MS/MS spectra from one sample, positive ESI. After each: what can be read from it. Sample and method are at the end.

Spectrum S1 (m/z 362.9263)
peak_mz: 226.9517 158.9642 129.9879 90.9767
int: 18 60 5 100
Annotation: Likely salt cluster ion: C5H5O10Na6+. Confidence 0.94. Eluted at 6.7 min.

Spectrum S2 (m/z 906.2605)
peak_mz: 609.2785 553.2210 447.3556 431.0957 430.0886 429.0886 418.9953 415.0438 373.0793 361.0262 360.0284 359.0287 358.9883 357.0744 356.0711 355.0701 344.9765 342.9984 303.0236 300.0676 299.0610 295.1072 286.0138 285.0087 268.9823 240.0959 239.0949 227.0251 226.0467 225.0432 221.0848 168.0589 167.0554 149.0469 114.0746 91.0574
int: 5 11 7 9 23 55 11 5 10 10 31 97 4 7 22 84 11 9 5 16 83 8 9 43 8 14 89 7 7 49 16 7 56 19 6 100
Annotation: Likely siloxane background ion. Confidence 0.95. Eluted at 6.8 min.

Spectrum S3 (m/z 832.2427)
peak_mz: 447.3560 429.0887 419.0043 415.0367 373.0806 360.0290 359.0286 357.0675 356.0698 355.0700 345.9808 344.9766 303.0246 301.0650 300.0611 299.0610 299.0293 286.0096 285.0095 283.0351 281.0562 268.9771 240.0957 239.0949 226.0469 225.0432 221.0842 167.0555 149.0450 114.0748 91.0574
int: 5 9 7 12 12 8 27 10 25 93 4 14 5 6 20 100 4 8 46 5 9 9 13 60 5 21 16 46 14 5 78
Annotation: Likely siloxane background ion. Confidence 0.95. Eluted at 6.8 min.

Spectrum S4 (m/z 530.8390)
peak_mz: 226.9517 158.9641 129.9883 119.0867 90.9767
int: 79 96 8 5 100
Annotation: Likely salt cluster ion: C5H9O12Cl2Na7K+. Confidence 0.85. Eluted at 6.8 min.

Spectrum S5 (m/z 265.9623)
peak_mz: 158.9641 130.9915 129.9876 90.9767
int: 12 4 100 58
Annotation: Likely inorganic or metal-containing ion. Confidence 0.80. Eluted at 6.7 min.

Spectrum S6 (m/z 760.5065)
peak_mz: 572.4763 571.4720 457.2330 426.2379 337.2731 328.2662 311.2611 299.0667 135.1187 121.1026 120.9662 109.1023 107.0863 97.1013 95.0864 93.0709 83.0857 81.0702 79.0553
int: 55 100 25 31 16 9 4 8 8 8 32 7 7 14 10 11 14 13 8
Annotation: No annotation. Eluted at 6.7 min.

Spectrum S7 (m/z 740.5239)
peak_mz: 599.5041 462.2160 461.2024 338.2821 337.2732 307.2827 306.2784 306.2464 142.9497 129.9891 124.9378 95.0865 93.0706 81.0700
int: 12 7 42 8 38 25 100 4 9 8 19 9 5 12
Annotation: Losses from the precursor: C2H8NO4P to 599.5041. Ion C41H75NO8P+, likely [M+H]+ of C41H74NO8P; structure open. Confidence 0.98. Eluted at 6.7 min.

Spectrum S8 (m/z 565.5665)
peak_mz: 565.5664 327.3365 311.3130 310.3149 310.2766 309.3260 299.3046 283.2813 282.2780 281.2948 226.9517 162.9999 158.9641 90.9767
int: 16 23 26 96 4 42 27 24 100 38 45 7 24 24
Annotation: Composition C36H73N2O2+; not identified further. This scan alone may not settle the call. Eluted at 6.7 min.

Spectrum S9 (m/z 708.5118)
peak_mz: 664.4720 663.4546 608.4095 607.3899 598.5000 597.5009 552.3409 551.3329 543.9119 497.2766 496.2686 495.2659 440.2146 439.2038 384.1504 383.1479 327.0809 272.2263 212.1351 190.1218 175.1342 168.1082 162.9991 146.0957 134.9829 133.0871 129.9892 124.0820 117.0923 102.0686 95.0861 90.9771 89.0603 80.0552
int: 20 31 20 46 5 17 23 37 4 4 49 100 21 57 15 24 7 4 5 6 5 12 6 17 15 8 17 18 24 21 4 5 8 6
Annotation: Losses from the precursor: C2H7N to 663.4546. Eluted at 6.7 min.

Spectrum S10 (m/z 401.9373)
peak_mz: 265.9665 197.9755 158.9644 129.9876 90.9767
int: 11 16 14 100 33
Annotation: Likely inorganic or metal-containing ion. Confidence 0.80. Eluted at 6.8 min.

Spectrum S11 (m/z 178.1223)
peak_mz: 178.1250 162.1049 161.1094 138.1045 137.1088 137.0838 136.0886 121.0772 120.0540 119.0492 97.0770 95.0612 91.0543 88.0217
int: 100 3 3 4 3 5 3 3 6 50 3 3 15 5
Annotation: Losses from the precursor: C3H9N to 119.0492. Candidate ion formulas, none certain: C11H16NO+ (53% of fragment height). The first would be C11H15NO as [M+H]+. Eluted at 6.8 min.

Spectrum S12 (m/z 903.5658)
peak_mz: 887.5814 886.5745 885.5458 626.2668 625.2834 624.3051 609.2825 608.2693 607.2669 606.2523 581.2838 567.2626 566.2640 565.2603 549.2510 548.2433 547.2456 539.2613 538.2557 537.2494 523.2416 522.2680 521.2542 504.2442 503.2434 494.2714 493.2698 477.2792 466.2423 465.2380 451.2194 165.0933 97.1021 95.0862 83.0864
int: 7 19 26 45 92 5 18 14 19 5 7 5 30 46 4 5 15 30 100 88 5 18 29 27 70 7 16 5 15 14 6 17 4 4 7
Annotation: Ion C55H75N4O7+, likely [M+H]+ of C55H74N4O7; structure open. This scan alone may not settle the call. Confidence 0.72. Eluted at 6.8 min.
Structure candidates for C55H74N4O7 [M+H]+, most likely first: 0.09 C=Cc1c(C)c2cc3nc(c4c5nc(cc6[nH]c(cc1[nH]2)c(C)c6CC)C(C)=C5C(=O)OC4(O)C(=O)OC)C(CCC(=O)OCC=C(C)CCCC(C)CCCC(C)CCCC(C)C)C3C; 0.05 CCC1=C(C)C2=NC1=CC1=C(C)C3=C(O)C(O)(C(=O)OC)C(=C4NC(=CC5=NC(=C2)C(C(C)=O)=C5C)C(C)C4CCC(=O)OCC=C(C)CCCC(C)CCCC(C)CCCC(C)C)C3=N1; 0.86 other

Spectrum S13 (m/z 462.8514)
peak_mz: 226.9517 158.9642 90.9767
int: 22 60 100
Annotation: Likely salt cluster ion: C4H8O10Cl2Na6K+. Confidence 0.87. Eluted at 6.8 min.

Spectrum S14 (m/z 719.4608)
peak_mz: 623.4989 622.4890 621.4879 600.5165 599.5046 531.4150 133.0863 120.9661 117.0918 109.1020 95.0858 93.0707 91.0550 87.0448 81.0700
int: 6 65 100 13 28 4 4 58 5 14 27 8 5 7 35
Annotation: Unassigned. Eluted at 6.8 min.

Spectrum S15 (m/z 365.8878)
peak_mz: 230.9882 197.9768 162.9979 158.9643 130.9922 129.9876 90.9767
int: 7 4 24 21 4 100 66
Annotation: Likely inorganic or metal-containing ion. Confidence 0.80. Eluted at 6.7 min.

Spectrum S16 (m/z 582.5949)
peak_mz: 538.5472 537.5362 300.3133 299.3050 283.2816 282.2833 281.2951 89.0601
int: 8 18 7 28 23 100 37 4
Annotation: Losses from the precursor: C2H7N to 537.5362. Tentative composition C36H76N3O2+. This ion alone may not settle the call. Much of the strong signal is not assigned to this ion. Eluted at 6.7 min.

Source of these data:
Species: Zea mays with Bacillus subtilis
MS platform: Q-Exactive
Preparation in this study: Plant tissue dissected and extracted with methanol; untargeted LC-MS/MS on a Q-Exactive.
Sample: material: corn plant tissue; extract: methanol; treatment: Bacillus subtilis inoculation
Project: Corn-Bacillus Interaction V
